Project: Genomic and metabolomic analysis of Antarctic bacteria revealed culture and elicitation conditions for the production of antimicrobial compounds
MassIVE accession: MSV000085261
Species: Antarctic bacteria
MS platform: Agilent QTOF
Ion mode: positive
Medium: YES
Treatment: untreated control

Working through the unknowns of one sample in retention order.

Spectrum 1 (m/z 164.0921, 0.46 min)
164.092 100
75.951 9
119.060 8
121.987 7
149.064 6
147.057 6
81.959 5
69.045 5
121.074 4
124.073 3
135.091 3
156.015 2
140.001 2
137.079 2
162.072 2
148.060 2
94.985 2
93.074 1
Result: Ion formula probably C7H10N5+. A better scan would help confirm this.

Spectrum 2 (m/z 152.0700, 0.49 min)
152.069 100 C8H10NO2+ precursor
134.061 90 C8H8NO+ loss of H2O
70.066 72 C4H8N+ loss of C4H2O2
96.078 27
124.078 26
125.077 17
69.056 16
95.009 15
136.074 14
135.064 14
110.079 13
106.066 13 C7H8N+ loss of CH2O2
109.048 10
96.006 8
109.027 7 C6H5O2+ loss of C2H5N
99.091 6
79.052 4
127.084 4
Result: Ion C8H10NO2+, likely [M+H]+ of C8H9NO2; structure open.

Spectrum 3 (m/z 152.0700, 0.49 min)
80.049 100 C5H6N+ loss of C3H4O2
53.039 59 C4H5+ loss of C4H5NO2
108.043 43 C6H6NO+ loss of C2H4O
106.062 42
77.038 40 C6H5+ loss of C2H5NO2
97.079 40
78.040 37
114.040 33
94.065 27 C6H8N+ loss of C2H2O2
58.028 22 C2H4NO+ loss of C6H6O
56.050 22 C3H6N+ loss of C5H4O2
70.065 20 C4H8N+ loss of C4H2O2
54.041 19
82.066 18 C5H8N+ loss of C3H2O2
56.012 14 C2H2NO+ loss of C6H8O
79.039 13
66.048 12
92.051 12 C6H6N+ loss of C2H4O2
Result: Ion C8H10NO2+, likely [M+H]+ of C8H9NO2; structure open.

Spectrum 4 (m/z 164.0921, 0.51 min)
164.094 100 C7H10N5+ precursor
121.052 13 C5H5N4+ loss of C2H5N
120.050 7
149.068 7
71.057 5
122.058 4
137.081 4 C6H9N4+ loss of HCN
123.064 3
94.041 3 C4H4N3+ loss of C3H6N2
119.034 2 C5H3N4+ loss of C2H7N
150.073 2
96.056 2 C4H6N3+ loss of C3H4N2
162.074 2
66.018 2
148.056 2
56.049 1 C3H6N+
106.036 1
93.041 1
Result: [M+H]+ of C7H9N5; best candidate, uncertain: 6-dimethylaminopurine, CN(C)c1ncnc2nc[nH]c12.
Candidates for C7H9N5 [M+H]+, with the chance of each: 6-dimethylaminopurine, CN(C)c1ncnc2nc[nH]c12 0.58; 6,9-dimethylpurin-8-amine, Cc1ncnc2c1nc(N)n2C 0.04; other 0.38

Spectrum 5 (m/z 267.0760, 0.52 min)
70.064 100 C4H8N+
235.119 95
130.064 62 C9H8N+
163.085 61
84.079 60 C5H10N+
111.052 59 C3H8N2NaO+
135.045 55 C8H7O2+
144.083 54 C7H14NS+
179.029 52
86.058 50
114.055 49 C5H8NO2+
98.059 48 C5H8NO+
92.030 45
111.080 45 C7H11O+
108.046 44 C3H10NOS+
120.009 43
93.045 42 C5H5N2+
109.074 37 C4H10N2Na+
Result: Ion formula probably C10H16N2NaO3S+. A better scan would help confirm this.
Candidates for C10H16N2O3S [M+Na]+, with the chance of each: Cyclo(L-Pro-OMet), C[S+]([O-])CCC1NC(=O)C2CCCN2C1=O 0.26; other 0.74

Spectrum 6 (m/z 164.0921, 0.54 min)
93.031 100
67.029 40 C3H3N2+ loss of C4H7N3
121.050 27 C5H5N4+ loss of C2H5N
66.035 25
77.037 25
68.040 24
122.043 23
120.043 21
164.091 21 C7H10N5+ precursor
69.060 17
84.080 16
123.062 16
119.040 16
80.036 16
53.040 16 C4H5+
81.042 16
148.069 15
96.063 15
Result: [M+H]+ of C7H9N5; best candidate, uncertain: 6-dimethylaminopurine, CN(C)c1ncnc2nc[nH]c12.
Candidates, with the chance of each: 6-dimethylaminopurine, CN(C)c1ncnc2nc[nH]c12 as [M+H]+ 0.58; 1,3-dimethyl-7H-purin-3-ium-6-imine, Cn1c[n+](C)c2nc[nH]c2c1=N as [M]+ 0.04; other 0.38

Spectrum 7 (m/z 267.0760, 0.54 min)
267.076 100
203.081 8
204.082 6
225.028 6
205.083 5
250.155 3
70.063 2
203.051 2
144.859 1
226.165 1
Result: Ion formula probably C10H16N2NaO3S+. A better scan would help confirm this.

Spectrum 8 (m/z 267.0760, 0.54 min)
267.074 100 C10H16N2NaO3S+ precursor
225.029 95 C7H10N2NaO3S+ loss of C3H6
252.052 62
128.052 45 C6H10NS+
176.053 44 C10H10NS+ loss of H6NNaO3
200.072 33
185.072 33
253.102 27
98.059 25
210.985 23
137.105 18 C6H14N2Na+
221.077 17
180.005 16
242.083 15
155.081 7 C7H11N2O2+
154.081 5
251.045 4 C9H12N2NaO3S+ loss of CH4
209.121 4
Result: Ion formula probably C10H16N2NaO3S+. A better scan would help confirm this.
Candidates for C10H16N2O3S [M+Na]+, with the chance of each: Cyclo(L-Pro-OMet), C[S+]([O-])CCC1NC(=O)C2CCCN2C1=O 0.26; other 0.74

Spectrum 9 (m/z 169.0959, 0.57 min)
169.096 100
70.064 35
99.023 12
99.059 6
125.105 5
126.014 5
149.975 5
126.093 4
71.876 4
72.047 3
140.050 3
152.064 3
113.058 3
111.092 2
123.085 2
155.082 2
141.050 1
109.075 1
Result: Ion C8H13N2O2+, likely [M+H]+ of C8H12N2O2; structure open.

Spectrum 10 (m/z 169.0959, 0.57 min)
70.064 100 C4H8N+ loss of C4H5NO2
72.043 21 C3H6NO+ loss of C5H7NO
169.096 19 C8H13N2O2+ precursor
96.084 14
140.046 13
136.098 12
54.032 12
119.067 9
71.067 8
73.045 7
127.087 7 C6H11N2O+ loss of C2H2O
98.062 7
141.101 7 C7H13N2O+ loss of CO
152.070 6 C8H10NO2+ loss of NH3
139.046 6
65.036 6
126.118 5
57.067 5
Result: Ion C8H13N2O2+, likely [M+H]+ of C8H12N2O2; structure open. Class: Carboxylic acids and derivatives.
Candidates for C8H12N2O2 [M+H]+, with the chance of each: Cyclo(-Ala-Pro), CC1N=C(O)C2CCCN2C1=O 0.38; CC1C(=O)NC(=O)C2CCCN12 0.03; other 0.59

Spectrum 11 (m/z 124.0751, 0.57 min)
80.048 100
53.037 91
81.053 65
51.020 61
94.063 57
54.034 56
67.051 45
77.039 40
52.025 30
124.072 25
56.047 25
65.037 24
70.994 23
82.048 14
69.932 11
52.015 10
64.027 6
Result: Composition C7H10NO+; not identified further. A better scan would help confirm this.

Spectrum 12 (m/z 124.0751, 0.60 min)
80.050 100 C5H6N+ loss of C2H4O
53.037 51 C4H5+ loss of C3H5NO
77.036 31
81.054 28
94.065 28 C6H8N+ loss of CH2O
65.037 21
82.063 19 C5H8N+ loss of C2H2O
68.013 19 C3H2NO+ loss of C4H8
55.040 14
57.934 13
63.021 12 C5H3+ loss of C2H7NO
78.031 11
67.946 11
55.933 10
54.032 10 C3H4N+ loss of C4H6O
67.021 9
91.040 9
52.016 9
Result: Ion C7H10NO+, likely [M+H]+ of C7H9NO; structure open. A better scan would help confirm this.
Candidates for C7H9NO [M+H]+, with the chance of each: 3,5-dimethyl-3H-pyridin-4-one, CC1=CN=CC(C)C1=O 0.16; 2,3-dimethyl-3H-pyridin-4-one, CC1=NC=CC(=O)C1C 0.12; 2,4-dimethyl-2H-pyridin-3-one, CC1=CC=NC(C)C1=O 0.11; other 0.61

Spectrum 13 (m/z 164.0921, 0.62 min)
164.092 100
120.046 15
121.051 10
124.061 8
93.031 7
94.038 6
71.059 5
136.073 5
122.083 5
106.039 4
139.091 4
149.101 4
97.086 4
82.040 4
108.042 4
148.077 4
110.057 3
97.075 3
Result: Composition C7H10N5+; not identified further.

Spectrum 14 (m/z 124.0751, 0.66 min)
124.075 100 C7H10NO+ precursor
56.050 48 C3H6N+ loss of C4H4O
97.077 29
108.044 26 C6H6NO+ loss of CH4
96.078 22
81.056 17
55.056 12
70.063 10 C4H8N+ loss of C3H2O
53.038 9 C4H5+ loss of C3H5NO
79.052 8
97.935 7
111.032 7
106.066 7 C7H8N+ loss of H2O
84.043 6 C4H6NO+ loss of C3H4
80.055 5
83.059 5
82.065 5 C5H8N+ loss of C2H2O
83.071 5
Result: Ion C7H10NO+, likely [M+H]+ of C7H9NO; structure open.

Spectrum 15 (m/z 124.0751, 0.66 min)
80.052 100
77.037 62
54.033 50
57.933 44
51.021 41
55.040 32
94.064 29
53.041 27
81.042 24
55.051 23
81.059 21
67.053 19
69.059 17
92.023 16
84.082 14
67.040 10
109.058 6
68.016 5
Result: Composition C7H10NO+; not identified further. A better scan would help confirm this. Some main peaks are unassigned, so the spectrum may be mixed.

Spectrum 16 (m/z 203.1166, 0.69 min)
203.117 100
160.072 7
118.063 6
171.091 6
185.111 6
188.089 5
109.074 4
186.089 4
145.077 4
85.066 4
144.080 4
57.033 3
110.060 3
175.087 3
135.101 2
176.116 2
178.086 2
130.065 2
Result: Ion formula probably C12H15N2O+.

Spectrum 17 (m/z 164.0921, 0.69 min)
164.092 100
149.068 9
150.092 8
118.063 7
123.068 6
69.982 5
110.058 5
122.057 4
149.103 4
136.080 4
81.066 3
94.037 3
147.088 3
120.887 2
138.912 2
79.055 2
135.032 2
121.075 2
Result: Composition C7H10N5+; not identified further. A better scan would help confirm this.

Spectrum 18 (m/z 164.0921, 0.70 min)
120.041 100
93.030 93
67.045 83
66.023 62
94.040 60 C4H4N3+ loss of C3H6N2
65.014 54 C3HN2+ loss of C4H9N3
51.023 52 C4H3+
121.048 52
81.045 50 C4H5N2+ loss of C3H5N3
96.064 47
82.052 43
69.043 42 C3H5N2+ loss of C4H5N3
93.044 35 C5H5N2+ loss of C2H5N3
77.037 34
67.027 34
119.034 31 C5H3N4+ loss of C2H7N
53.041 30
119.050 26
Result: [M+H]+ of C7H9N5; best candidate, uncertain: 6-dimethylaminopurine, CN(C)c1ncnc2nc[nH]c12.
Candidates for C7H9N5 [M+H]+, with the chance of each: 6-dimethylaminopurine, CN(C)c1ncnc2nc[nH]c12 0.58; other 0.42

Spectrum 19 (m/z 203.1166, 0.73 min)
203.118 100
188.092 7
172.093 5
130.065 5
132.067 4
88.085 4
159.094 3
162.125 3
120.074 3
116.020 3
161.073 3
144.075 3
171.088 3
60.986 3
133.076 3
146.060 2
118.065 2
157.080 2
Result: Ion formula probably C12H15N2O+. A better scan would help confirm this.

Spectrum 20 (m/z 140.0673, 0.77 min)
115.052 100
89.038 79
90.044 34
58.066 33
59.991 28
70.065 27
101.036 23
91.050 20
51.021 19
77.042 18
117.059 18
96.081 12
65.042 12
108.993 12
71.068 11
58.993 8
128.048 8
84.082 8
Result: Ion formula probably C5H11NNaO2+. A better scan would help confirm this. Some main peaks are unassigned, so the spectrum may be mixed.

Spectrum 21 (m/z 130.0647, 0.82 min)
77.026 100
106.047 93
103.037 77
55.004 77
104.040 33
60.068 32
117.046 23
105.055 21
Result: Ion C9H8N+, likely [M+H]+ of C9H7N; structure open.

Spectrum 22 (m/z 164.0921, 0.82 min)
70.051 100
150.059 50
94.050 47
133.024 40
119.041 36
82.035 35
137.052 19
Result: Ion formula probably C7H10N5+. A better scan would help confirm this.

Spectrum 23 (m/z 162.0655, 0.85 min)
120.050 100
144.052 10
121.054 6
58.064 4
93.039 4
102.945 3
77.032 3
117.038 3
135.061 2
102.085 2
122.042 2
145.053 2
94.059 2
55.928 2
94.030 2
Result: Ion formula probably C8H8N3O+. The call may need more than this one scan. Some main peaks are unassigned, so the spectrum may be mixed.

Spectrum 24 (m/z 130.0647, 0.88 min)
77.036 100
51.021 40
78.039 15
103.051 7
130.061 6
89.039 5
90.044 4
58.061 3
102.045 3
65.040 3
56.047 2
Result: Composition C9H8N+; not identified further. A better scan would help confirm this. Some main peaks are unassigned, so the spectrum may be mixed.

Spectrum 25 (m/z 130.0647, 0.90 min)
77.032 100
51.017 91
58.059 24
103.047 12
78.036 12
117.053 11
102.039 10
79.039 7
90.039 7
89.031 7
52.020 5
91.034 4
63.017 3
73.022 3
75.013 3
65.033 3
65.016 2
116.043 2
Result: Composition C9H8N+; not identified further. A better scan would help confirm this. Some main peaks are unassigned, so the spectrum may be mixed.
